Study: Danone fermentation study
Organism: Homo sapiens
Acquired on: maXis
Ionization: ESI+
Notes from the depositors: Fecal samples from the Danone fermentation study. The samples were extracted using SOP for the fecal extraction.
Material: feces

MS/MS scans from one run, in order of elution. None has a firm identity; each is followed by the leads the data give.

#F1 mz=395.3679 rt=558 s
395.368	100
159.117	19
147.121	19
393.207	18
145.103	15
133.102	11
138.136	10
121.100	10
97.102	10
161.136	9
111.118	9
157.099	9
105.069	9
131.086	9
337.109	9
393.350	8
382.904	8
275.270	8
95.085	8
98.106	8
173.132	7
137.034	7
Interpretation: Ion C29H47+, likely [M+H-2H2O]+ of C29H50O2; structure open.

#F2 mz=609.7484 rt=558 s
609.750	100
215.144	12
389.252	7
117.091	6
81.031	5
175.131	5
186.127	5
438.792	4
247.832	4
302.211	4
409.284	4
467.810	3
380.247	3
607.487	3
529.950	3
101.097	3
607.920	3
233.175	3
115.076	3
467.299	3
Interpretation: Low-mass fragments fit 115.076 C6H11O2+, 101.097 C6H13O+.

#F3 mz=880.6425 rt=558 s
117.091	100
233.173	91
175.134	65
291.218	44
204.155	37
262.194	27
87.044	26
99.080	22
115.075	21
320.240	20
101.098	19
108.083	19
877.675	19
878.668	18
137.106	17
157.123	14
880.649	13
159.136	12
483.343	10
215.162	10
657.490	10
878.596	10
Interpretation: Low-mass fragments fit 157.123 C9H17O2+, 137.106 C8H13N2+, 87.044 C4H7O2+.

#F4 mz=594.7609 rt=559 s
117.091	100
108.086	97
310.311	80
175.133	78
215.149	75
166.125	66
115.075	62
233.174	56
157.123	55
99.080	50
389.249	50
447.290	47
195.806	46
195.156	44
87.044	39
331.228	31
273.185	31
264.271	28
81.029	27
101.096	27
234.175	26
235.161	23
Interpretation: Low-mass fragments fit 157.123 C9H17O2+, 117.091 C6H13O2+, 87.044 C4H7O2+.

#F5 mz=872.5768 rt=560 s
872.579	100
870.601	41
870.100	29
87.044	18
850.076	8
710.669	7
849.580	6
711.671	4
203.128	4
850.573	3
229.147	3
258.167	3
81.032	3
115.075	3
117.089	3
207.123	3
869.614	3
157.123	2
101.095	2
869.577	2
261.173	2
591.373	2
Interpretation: Low-mass fragments fit 157.123 C9H17O2+, 87.044 C4H7O2+.

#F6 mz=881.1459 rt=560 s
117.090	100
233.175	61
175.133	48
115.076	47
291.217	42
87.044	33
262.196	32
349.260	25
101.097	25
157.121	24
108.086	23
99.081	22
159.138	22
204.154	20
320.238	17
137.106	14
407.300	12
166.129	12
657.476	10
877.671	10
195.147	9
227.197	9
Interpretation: Low-mass fragments fit 115.076 C6H11O2+, 101.097 C6H13O+, 99.081 C6H11O+, 87.044 C4H7O2+.

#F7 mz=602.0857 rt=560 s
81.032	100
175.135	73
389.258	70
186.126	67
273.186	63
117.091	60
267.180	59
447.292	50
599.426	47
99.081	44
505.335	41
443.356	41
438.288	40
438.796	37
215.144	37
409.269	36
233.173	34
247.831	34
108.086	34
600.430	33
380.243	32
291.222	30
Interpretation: Low-mass fragments fit 117.091 C6H13O2+, 99.081 C6H11O+.

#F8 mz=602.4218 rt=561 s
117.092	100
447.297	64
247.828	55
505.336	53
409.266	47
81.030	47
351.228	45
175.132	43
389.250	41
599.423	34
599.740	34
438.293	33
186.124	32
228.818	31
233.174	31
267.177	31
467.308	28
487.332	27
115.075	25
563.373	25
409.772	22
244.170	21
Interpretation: Low-mass fragments fit 117.092 C6H13O2+.

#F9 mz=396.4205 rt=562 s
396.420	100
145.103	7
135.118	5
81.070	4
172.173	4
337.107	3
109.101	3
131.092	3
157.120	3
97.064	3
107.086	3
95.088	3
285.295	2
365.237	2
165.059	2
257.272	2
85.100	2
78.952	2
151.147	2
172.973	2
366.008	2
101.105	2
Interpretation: Best ion formula, uncertain: C26H54NO+. A better scan would help confirm this.

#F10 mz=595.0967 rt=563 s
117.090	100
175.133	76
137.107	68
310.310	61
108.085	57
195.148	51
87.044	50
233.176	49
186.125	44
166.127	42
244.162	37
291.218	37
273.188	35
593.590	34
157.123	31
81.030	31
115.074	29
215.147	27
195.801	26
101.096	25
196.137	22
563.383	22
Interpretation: Low-mass fragments fit 157.123 C9H17O2+, 137.107 C8H13N2+, 101.096 C6H13O+, 87.044 C4H7O2+.

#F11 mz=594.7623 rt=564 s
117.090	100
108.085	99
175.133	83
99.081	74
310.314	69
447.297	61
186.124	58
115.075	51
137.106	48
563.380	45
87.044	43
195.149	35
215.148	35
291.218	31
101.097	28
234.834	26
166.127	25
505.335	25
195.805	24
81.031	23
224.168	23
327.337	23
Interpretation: Low-mass fragments fit 137.106 C8H13N2+, 101.097 C6H13O+, 99.081 C6H11O+, 87.044 C4H7O2+.

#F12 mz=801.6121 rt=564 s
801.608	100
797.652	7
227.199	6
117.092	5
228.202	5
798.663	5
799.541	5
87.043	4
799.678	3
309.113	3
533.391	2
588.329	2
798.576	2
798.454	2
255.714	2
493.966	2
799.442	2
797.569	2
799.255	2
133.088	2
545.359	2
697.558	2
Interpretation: Low-mass fragments fit 117.092 C6H13O2+, 87.043 C4H7O2+.

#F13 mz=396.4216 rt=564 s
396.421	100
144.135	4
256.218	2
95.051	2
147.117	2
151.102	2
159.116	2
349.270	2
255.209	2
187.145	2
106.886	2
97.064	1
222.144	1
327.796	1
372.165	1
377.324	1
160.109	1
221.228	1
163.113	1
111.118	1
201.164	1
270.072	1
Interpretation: Best ion formula, uncertain: C26H54NO+. A better scan would help confirm this.

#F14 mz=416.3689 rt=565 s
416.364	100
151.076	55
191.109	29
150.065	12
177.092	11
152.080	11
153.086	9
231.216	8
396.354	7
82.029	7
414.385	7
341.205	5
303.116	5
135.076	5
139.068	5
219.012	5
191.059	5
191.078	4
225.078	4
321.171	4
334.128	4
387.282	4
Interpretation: Low-mass fragments fit 151.076 C9H11O2+, 82.029 C4H4NO+.

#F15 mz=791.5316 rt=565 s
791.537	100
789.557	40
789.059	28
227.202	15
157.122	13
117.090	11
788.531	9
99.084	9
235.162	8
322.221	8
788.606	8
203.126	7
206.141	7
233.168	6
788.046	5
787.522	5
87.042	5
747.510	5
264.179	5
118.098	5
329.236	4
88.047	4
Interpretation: Low-mass fragments fit 118.098 C4H12N3O+.

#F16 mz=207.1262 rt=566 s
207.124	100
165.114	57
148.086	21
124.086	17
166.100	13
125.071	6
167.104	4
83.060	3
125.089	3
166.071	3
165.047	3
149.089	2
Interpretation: Not annotated.

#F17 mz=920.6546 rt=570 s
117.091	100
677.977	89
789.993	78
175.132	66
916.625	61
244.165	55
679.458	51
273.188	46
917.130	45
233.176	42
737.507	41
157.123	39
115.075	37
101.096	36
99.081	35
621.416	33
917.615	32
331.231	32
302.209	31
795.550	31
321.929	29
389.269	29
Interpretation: Low-mass fragments fit 157.123 C9H17O2+, 99.081 C6H11O+.

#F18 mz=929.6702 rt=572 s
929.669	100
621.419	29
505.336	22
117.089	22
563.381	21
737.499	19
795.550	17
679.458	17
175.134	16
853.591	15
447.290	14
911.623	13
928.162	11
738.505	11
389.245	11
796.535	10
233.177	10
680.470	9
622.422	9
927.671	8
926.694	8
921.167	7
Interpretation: Not annotated.

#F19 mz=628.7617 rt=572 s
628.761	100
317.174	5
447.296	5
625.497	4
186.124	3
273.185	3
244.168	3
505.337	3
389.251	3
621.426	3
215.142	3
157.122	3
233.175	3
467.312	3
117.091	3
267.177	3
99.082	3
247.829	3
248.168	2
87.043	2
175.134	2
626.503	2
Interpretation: Reads as inorganic or metal-containing ion. A better scan would help confirm this.

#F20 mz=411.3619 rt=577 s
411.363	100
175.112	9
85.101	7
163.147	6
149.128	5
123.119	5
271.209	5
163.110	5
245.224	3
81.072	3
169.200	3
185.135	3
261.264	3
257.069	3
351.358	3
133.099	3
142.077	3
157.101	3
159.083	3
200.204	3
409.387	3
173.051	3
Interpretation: Best ion formula, uncertain: C29H47O+.

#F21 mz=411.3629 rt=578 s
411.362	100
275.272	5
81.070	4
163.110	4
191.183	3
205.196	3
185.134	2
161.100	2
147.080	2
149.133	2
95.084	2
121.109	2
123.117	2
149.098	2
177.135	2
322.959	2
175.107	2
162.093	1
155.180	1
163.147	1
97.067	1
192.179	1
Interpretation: Best ion formula, uncertain: C29H47O+.

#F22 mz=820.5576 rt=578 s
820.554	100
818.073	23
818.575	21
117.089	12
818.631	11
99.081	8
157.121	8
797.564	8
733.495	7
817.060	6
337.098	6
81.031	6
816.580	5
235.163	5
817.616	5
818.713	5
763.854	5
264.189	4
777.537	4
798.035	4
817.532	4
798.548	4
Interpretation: Low-mass fragments fit 99.081 C6H11O+.
